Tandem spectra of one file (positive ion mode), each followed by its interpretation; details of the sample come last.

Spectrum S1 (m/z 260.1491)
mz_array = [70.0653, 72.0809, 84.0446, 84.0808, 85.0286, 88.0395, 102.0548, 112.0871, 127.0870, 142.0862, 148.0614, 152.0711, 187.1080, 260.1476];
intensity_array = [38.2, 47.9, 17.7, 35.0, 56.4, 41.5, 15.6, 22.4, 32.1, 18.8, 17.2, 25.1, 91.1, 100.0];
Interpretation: Fragments with one fitting formula: 142.0862 C7H12NO2+, 127.0870 C6H11N2O+, 112.0871 C5H10N3+, 102.0548 C4H8NO2+, 88.0395 C3H6NO2+, 85.0286 C4H5O2+, 84.0808 C5H10N+, 84.0446 C4H6NO+, 72.0809 C4H10N+, 70.0653 C4H8N+. Often a marker: 84.0808 (lysine or pipecolate immonium), 84.0446 (glutamate or glutamine fragment), 70.0653 (proline immonium); isomers are possible. The spectrum may be mixed. Retention time: 2.8 min. Energy setting: 32.

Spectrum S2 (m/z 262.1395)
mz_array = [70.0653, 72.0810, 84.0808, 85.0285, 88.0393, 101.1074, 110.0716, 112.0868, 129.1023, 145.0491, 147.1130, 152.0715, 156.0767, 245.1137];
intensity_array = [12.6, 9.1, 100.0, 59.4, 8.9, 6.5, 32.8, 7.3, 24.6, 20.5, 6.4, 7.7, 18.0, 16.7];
ann = ["C4H8N+", "C4H10N+", "C5H10N+", "C4H5O2+", "C3H6NO2+", "C5H13N2+", "C5H8N3+", "C5H10N3+", "C6H13N2O+", "C6H9O4+", "C6H15N2O2+", "C8H10NO2+", "C6H10N3O2+", "C10H17N2O5+"]
Interpretation: Likely formula C10H19N3O5 ([M+H]+, ion C10H20N3O5+). Confidence 0.78. The spectrum may be mixed. Retention time: 2.8 min. Energy setting: 32.
Possible structures for C10H19N3O5 [M+H]+ (probability): 19% H-Lys-Asp-OH, NCCCCC(N)C(=O)NC(CC(=O)O)C(=O)O; 4% Alpha-Aspartyl-lysine, NCCCCC(NC(=O)C(N)CC(=O)O)C(=O)O; 77% other

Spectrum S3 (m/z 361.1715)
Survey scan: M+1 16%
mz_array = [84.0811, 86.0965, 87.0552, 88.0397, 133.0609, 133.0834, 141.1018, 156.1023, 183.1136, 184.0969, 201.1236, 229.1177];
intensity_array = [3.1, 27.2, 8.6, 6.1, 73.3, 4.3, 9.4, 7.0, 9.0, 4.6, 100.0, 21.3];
ann = ["", "C5H12N+", "C3H7N2O+", "C3H6NO2+", "C4H9N2O3+", "", "C7H13N2O+", "C8H14NO2+", "C9H15N2O2+", "C9H14NO3+", "C9H17N2O3+", "C10H17N2O4+"]
Interpretation: Likely formula C14H24N4O7 ([M+H]+, ion C14H25N4O7+). Confidence 1.00. Retention time: 2.8 min. Energy setting: 32.
Possible structures for C14H24N4O7 [M+H]+ (probability): 15% Asp-Leu-Asn, CC(C)CC(NC(=O)C(N)CC(=O)O)C(=O)NC(CC(N)=O)C(=O)O; 85% other

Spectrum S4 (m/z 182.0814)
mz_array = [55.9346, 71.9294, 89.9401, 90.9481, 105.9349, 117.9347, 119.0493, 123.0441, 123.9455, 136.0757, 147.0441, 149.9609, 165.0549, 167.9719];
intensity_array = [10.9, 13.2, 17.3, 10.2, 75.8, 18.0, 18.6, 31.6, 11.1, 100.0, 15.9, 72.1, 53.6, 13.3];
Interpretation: C9H11NO3, seen as [M+H]+; assigned to Tyrosine, NC(Cc1ccc(O)cc1)C(=O)O. Much of the strong signal is not assigned to this ion. The spectrum may be mixed. Retention time: 2.8 min. Energy setting: 32.

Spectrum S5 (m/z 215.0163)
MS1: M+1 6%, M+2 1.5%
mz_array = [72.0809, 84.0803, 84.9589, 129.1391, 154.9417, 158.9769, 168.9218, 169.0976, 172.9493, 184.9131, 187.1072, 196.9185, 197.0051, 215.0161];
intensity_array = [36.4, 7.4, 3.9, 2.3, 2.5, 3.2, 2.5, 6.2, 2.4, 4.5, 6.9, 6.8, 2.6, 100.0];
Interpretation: Not annotated. Retention time: 2.8 min. Energy setting: 32.

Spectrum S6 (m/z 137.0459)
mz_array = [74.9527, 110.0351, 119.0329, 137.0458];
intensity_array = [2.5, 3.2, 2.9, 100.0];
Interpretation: Tentatively Allopurinol, Oc1ncnc2n[nH]cc12 or a related isomer (C5H4N4O, [M+H]+). The spectrum may be mixed. Retention time: 2.8 min. Energy setting: 32.

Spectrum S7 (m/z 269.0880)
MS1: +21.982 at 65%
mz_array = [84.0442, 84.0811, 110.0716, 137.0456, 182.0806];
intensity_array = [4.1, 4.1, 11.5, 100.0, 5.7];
ann = ["C4H6NO+", "C5H10N+", "C5H8N3+", "C5H5N4O+ (piece *n1cnc2c(=O)nc[nH]c21)", "C9H12NO3+"]
Interpretation: Likely Inosine, O=c1nc[nH]c2c1ncn2C1OC(CO)C(O)C1O (C10H12N4O5, [M+H]+). Confidence 0.73. Retention time: 2.8 min. Energy setting: 32.
Possible structures for C10H12N4O5 [M+H]+ (probability): 73% Inosine, O=c1nc[nH]c2c1ncn2C1OC(CO)C(O)C1O; 10% Allopurinol riboside, OCC1OC(n2ncc3c(O)ncnc32)C(O)C1O; 17% other

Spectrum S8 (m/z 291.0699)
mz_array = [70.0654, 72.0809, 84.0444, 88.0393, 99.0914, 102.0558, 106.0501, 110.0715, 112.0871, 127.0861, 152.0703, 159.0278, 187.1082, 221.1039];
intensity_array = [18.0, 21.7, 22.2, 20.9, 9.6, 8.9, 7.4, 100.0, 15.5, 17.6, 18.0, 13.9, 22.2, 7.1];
ann = ["C4H8N+", "C4H10N+", "C4H6NO+", "C3H6NO2+", "", "C4H8NO2+", "C3H8NO3+", "C5H8N3+", "C5H10N3+", "C6H11N2O+", "C8H10NO2+", "C5H4N4NaO+", "", ""]
Interpretation: [M+Na]+ of C10H12N4O5; best candidate, uncertain: Inosine, O=c1nc[nH]c2c1ncn2C1OC(CO)C(O)C1O. A better scan would help confirm this. Confidence 0.59. The spectrum may be mixed. Retention time: 2.8 min. Energy setting: 32.
Possible structures for C10H12N4O5 [M+Na]+ (probability): 59% Inosine, O=c1nc[nH]c2c1ncn2C1OC(CO)C(O)C1O; 8% O=C1N=CN=C2C1C=NN2C1OC(CO)C(O)C1O; 3% 2-(hydroxymethyl)-5-(7H-purin-6-yloxy)oxolane-3,4-diol, OCC1OC(Oc2ncnc3nc[nH]c23)C(O)C1O; 30% other

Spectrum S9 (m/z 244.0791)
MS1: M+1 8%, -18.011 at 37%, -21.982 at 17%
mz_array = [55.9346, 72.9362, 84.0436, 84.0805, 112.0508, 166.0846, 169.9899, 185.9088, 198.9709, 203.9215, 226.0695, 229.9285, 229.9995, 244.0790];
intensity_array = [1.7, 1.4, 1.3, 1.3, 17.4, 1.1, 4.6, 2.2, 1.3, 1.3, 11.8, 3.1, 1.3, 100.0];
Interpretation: Ion formula C8H15NNaO6+; adduct and structure open. A better scan would help confirm this. Retention time: 2.9 min. Energy setting: 32.

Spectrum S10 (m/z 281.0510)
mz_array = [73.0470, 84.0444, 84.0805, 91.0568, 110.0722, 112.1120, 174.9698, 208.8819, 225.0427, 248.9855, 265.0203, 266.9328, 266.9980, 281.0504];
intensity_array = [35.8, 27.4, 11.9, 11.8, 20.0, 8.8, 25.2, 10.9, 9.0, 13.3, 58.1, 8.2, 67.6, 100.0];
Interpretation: Likely siloxane background ion. Confidence 0.95. The spectrum may be mixed. Retention time: 2.9 min. Energy setting: 32.

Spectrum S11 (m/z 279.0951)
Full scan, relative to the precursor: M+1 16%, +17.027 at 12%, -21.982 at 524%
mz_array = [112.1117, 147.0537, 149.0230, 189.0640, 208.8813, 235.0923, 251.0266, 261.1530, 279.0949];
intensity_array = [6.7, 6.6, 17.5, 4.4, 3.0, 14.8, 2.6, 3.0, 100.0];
ann = ["C7H14N+", "C6H8N2NaO+", "C8H5O3+", "C8H10N2NaO2+", "", "", "", "", "precursor"]
Interpretation: Ion formula C11H16N2NaO5+; adduct and structure open. A better scan would help confirm this. Confidence 0.91. Retention time: 2.9 min. Energy setting: 32.
Possible structures for C11H16N2O5 [M+Na]+ (probability): 33% 1-(beta-Ribofuranosyl)-1,4-dihydronicotinamide, NC(=O)C1=CN(C2OC(CO)C(O)C2O)C=CC1; 9% O=C(NC1OC(CO)C(O)C1O)C1C=CC=NC1; 6% C=C1NC(=O)C(C)=CN1C1OC(CO)C(O)C1O; 52% other

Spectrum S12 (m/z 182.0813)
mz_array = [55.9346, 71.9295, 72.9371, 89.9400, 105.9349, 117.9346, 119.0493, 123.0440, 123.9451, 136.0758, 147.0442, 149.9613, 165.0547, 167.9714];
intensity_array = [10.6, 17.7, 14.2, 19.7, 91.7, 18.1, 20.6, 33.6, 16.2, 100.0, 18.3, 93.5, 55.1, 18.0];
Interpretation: C9H11NO3, seen as [M+H]+; assigned to Tyrosine, NC(Cc1ccc(O)cc1)C(=O)O. Much of the strong signal is not assigned to this ion. The spectrum may be mixed. Retention time: 2.9 min. Energy setting: 32.

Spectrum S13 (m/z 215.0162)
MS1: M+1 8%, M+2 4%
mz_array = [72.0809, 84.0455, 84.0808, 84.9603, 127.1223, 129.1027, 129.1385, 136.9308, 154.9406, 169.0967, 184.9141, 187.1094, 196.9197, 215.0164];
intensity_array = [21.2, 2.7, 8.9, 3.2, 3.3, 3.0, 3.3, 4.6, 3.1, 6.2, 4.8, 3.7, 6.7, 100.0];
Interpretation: No annotation. Retention time: 2.9 min. Energy setting: 32.

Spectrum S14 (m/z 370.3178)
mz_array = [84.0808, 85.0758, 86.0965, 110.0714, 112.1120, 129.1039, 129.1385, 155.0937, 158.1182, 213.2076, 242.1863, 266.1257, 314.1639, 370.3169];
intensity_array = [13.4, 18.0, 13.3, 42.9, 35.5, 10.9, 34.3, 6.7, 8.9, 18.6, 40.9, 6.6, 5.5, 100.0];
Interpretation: Formula candidates: C19H40N5O2+ (77% of fragment height). The first would be C19H39N5O2 as [M+H]+. Under C19H40N5O2+: main product ions: 242.1863 C12H24N3O2+, 213.2076 C11H25N4+, 158.1182 C8H16NO2+, 155.0937 C6H11N4O+, 129.1385 C7H17N2+, 112.1120 C7H14N+, 110.0714 C5H8N3+, 86.0965 C5H12N+, 85.0758 C4H9N2+, 84.0808 C5H10N+. The spectrum may be mixed. Retention time: 2.9 min. Energy setting: 32.

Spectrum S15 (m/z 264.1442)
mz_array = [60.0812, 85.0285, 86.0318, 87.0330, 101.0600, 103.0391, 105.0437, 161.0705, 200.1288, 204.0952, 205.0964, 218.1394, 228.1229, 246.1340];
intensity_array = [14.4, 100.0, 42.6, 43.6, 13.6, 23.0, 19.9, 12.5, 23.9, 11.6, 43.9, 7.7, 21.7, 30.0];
ann = ["C3H10N+", "C4H5O2+", "", "", "C5H9O2+", "C4H7O3+", "", "", "C10H18NO3+", "", "", "C10H20NO4+", "C11H18NO4+", "C11H20NO5+"]
Interpretation: Tentative composition C11H22NO6+. Confidence 0.63. The spectrum may be mixed. Retention time: 2.9 min. Energy setting: 32.

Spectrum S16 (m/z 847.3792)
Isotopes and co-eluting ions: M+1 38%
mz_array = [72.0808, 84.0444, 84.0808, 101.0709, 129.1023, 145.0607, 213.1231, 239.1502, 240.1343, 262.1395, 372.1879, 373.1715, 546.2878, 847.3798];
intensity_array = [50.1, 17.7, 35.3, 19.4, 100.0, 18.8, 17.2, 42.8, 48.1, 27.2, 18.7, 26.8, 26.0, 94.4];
ann = ["C4H10N+", "C4H6NO+", "C5H10N+", "C4H9N2O+", "C6H13N2O+", "C5H9N2O3+", "C10H17N2O3+", "C11H19N4O2+", "C11H18N3O3+", "C10H20N3O5+", "", "", "", "precursor"]
Interpretation: Likely formula C33H54N10O16 ([M+H]+, ion C33H55N10O16+). Confidence 0.85. Retention time: 2.9 min. Energy setting: 32.

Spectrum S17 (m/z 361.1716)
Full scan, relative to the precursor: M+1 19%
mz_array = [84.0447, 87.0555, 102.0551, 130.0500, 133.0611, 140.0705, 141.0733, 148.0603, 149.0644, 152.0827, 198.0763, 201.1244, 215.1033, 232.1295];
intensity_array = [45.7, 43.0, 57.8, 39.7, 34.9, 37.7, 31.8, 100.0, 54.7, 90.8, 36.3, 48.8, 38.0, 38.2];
ann = ["C4H6NO+", "C3H7N2O+", "C4H8NO2+", "C5H8NO3+", "C4H9N2O3+", "C7H10NO2+", "", "C5H10NO4+", "", "C7H10N3O+", "C9H12NO4+", "C9H17N2O3+", "C9H15N2O4+", "C9H18N3O4+"]
Interpretation: Tentative composition C14H25N4O7+. A better scan would help confirm this. Confidence 0.76. Retention time: 2.9 min. Energy setting: 32.
Possible structures for C14H24N4O7 [M+H]+ (probability): 9% Glu-Asn-Val, CC(C)C(NC(=O)C(CC(N)=O)NC(=O)C(N)CCC(=O)O)C(=O)O; 6% Glu-Val-Asn, CC(C)C(NC(=O)C(N)CCC(=O)O)C(=O)NC(CC(N)=O)C(=O)O; 3% CCCC(NC(=O)C(CC(N)=O)NC(=O)CCC(N)C(=O)O)C(=O)O (in silico); 82% other

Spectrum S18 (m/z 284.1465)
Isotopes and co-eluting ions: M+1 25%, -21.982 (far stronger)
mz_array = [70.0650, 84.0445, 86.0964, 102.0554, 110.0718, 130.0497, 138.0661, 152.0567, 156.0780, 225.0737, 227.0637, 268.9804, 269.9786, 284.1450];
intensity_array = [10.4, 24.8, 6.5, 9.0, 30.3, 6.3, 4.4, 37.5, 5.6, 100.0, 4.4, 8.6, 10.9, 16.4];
ann = ["C4H8N+", "C4H6NO+", "C5H12N+", "C4H8NO2+", "", "C5H8NO3+", "", "", "", "C9H14NaO5+", "", "", "", "precursor"]
Interpretation: Likely formula C12H23NO5 ([M+Na]+, ion C12H23NNaO5+). Confidence 0.73. Retention time: 2.9 min. Energy setting: 32.

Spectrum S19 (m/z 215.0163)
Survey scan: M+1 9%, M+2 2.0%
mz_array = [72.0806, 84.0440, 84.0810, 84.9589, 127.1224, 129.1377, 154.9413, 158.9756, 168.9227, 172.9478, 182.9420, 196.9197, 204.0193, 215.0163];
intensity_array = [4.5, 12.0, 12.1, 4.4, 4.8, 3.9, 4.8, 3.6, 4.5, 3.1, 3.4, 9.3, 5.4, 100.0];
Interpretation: Unknown. Retention time: 3.0 min. Energy setting: 32.

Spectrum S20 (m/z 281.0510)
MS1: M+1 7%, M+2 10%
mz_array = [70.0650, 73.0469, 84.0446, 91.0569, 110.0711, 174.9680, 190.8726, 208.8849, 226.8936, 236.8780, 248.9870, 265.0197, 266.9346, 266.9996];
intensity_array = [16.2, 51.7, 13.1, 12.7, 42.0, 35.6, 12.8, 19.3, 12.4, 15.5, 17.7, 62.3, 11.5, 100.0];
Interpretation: Likely siloxane background ion. Confidence 0.95. Retention time: 3.0 min. Energy setting: 32.

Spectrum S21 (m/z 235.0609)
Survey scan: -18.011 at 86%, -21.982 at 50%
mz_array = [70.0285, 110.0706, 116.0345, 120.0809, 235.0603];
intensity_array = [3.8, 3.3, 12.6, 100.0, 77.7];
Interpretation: Fragments with one fitting formula: 116.0345 C4H6NO3+. Formula candidates: C10H13ClN2NaO+ (68% of fragment height). Retention time: 3.0 min. Energy setting: 32.

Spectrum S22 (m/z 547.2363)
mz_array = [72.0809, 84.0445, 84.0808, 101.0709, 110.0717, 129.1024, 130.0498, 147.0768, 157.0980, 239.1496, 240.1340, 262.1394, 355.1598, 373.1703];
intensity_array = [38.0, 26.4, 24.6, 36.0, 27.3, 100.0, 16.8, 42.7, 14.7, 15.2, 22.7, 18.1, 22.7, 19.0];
ann = ["C4H10N+", "C4H6NO+", "C5H10N+", "C4H9N2O+", "C5H8N3+", "C6H13N2O+", "C5H8NO3+", "C5H11N2O3+", "C7H13N2O2+", "", "C11H18N3O3+", "C10H20N3O5+", "C14H27O10+", "C14H29O11+"]
Interpretation: Likely formula C21H34N6O11 ([M+H]+, ion C21H35N6O11+). A better scan would help confirm this. Confidence 0.88. The spectrum may be mixed. Retention time: 3.0 min. Energy setting: 32.
Possible structures for C21H34N6O11 [M+H]+ (probability): 11% CC(C)C(NC(=O)CNC(=O)C(CC(=O)O)NC(=O)C(N)CCC(=O)O)C(=O)NC(CCC(N)=O)C(=O)O (in silico); 89% other

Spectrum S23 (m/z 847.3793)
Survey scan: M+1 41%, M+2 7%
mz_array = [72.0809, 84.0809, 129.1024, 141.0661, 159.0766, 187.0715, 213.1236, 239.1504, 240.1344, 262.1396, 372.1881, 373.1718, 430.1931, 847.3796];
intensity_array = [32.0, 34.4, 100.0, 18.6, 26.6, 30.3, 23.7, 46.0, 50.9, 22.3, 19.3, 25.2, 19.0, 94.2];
ann = ["C4H10N+", "C5H10N+", "C6H13N2O+", "C6H9N2O2+", "C6H11N2O3+", "C7H11N2O4+", "C10H17N2O3+", "C11H19N4O2+", "C11H18N3O3+", "C10H20N3O5+", "", "", "", "precursor"]
Interpretation: Likely formula C33H54N10O16 ([M+H]+, ion C33H55N10O16+). Confidence 0.84. Retention time: 3.0 min. Energy setting: 32.

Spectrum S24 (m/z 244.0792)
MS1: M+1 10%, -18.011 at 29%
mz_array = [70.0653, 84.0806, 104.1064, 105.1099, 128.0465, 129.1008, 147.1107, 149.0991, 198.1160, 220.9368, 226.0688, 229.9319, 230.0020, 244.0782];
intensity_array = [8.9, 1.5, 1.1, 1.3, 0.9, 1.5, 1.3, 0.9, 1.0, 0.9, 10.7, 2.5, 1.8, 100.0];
ann = ["C4H8N+", "C5H10N+", "C5H14NO+", "", "", "", "", "", "", "", "C8H13NNaO5+", "", "", "precursor"]
Interpretation: Tentative composition C8H15NNaO6+. Confidence 0.84. Retention time: 3.0 min. Energy setting: 32.
Possible structures for C8H15NO6 [M+Na]+ (probability): 13% N-acetylglucosamine, CC(=O)NC1C(O)OC(CO)C(O)C1O; 87% other

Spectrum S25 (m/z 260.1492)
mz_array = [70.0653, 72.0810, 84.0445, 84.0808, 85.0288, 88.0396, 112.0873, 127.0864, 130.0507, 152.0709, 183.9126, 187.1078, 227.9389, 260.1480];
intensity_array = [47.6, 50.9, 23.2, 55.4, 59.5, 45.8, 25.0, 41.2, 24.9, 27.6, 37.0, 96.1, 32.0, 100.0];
ann = ["C4H8N+", "C4H10N+", "C4H6NO+", "C5H10N+", "C4H5O2+", "C3H6NO2+", "", "", "C5H8NO3+", "", "", "", "", "precursor"]
Interpretation: Ion formula C12H22NO5+; adduct and structure open. Confidence 0.97. The spectrum may be mixed. Retention time: 3.0 min. Energy setting: 32.

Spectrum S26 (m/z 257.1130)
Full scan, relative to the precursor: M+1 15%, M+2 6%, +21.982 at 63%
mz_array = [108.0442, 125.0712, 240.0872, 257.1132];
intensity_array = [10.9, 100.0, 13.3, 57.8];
ann = ["C6H6NO+", "C6H9N2O+", "C11H14NO5+", "precursor"]
Interpretation: [M+H]+ of C11H16N2O5; best candidate, uncertain: 1-(beta-Ribofuranosyl)-1,4-dihydronicotinamide, NC(=O)C1=CN(C2OC(CO)C(O)C2O)C=CC1. Confidence 0.56. Retention time: 3.0 min. Energy setting: 32.
Possible structures for C11H16N2O5 [M+H]+ (probability): 56% 1-(beta-Ribofuranosyl)-1,4-dihydronicotinamide, NC(=O)C1=CN(C2OC(CO)C(O)C2O)C=CC1; 3% NC(=O)C1=CN(C2(O)COC(CO)C2O)C=CC1; 41% other

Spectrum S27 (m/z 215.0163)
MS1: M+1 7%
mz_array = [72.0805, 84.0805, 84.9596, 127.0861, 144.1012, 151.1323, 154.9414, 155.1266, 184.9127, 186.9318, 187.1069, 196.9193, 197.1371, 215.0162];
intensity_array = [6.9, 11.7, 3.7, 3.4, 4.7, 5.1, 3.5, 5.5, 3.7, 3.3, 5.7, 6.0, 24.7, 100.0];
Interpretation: Not annotated. Retention time: 3.0 min. Energy setting: 32.

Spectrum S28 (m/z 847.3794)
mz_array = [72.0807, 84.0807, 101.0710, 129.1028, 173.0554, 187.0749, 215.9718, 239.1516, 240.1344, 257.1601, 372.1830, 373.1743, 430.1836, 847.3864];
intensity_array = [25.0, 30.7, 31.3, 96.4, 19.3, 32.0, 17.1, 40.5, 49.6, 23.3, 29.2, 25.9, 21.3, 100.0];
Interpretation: Fragments with one fitting formula: 173.0554 C6H9N2O4+, 129.1028 C6H13N2O+, 101.0710 C4H9N2O+, 84.0807 C5H10N+, 72.0807 C4H10N+. Often a marker: 84.0807 (lysine or pipecolate immonium); isomers are possible. Retention time: 3.1 min. Energy setting: 32.

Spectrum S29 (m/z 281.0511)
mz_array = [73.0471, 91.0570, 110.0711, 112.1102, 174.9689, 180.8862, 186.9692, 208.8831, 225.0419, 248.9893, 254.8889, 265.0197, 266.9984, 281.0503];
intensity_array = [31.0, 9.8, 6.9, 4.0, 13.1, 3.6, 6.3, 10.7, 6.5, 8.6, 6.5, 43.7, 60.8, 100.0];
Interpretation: Likely siloxane background ion. Confidence 0.95. Retention time: 3.1 min. Energy setting: 32.

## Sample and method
Species: Homo sapiens
Mass spectrometer: Thermo Q Exactive HF-X Orbitrap
Study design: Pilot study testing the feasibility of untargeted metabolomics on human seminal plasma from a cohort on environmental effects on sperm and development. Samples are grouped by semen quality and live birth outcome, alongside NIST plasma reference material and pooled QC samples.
Material: seminal plasma
Clinical group: normal semen quality
Birth outcome: Not-live birth
Sample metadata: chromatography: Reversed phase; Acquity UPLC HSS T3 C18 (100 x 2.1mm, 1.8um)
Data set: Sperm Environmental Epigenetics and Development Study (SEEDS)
